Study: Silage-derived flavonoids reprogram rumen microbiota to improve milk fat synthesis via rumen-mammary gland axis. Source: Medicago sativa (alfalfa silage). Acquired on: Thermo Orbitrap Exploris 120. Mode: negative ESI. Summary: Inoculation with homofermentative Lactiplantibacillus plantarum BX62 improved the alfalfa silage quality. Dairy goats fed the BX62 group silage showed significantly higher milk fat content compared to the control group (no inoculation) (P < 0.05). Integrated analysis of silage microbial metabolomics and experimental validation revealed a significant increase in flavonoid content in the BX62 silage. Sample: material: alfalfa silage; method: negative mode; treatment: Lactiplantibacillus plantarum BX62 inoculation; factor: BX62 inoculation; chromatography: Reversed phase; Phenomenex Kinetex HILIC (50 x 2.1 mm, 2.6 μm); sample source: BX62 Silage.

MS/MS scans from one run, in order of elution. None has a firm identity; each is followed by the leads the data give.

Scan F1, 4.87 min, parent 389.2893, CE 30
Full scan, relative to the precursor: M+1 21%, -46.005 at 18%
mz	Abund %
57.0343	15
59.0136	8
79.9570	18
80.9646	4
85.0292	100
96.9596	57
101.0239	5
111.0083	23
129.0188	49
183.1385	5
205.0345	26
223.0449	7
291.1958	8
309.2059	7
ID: By mass alone: 129.0188 C5H5O4-, 111.0083 C5H3O3-, 101.0239 C4H5O3-, 85.0292 C4H5O2-, 59.0136 C2H3O2-, 57.0343 C3H5O-. Formula: undetermined. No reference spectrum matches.

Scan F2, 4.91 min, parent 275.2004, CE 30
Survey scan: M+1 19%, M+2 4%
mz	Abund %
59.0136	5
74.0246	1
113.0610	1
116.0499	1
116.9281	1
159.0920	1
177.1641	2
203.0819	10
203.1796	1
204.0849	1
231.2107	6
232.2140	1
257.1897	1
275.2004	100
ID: Ion formula C18H27O2-; adduct and structure open.

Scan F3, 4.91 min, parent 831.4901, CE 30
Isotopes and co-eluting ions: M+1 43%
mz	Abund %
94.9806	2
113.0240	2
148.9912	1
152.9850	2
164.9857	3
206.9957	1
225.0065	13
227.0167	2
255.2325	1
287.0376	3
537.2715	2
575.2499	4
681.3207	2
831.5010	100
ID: By mass alone: 113.0240 C5H5O3-. Formula: undetermined. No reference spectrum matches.
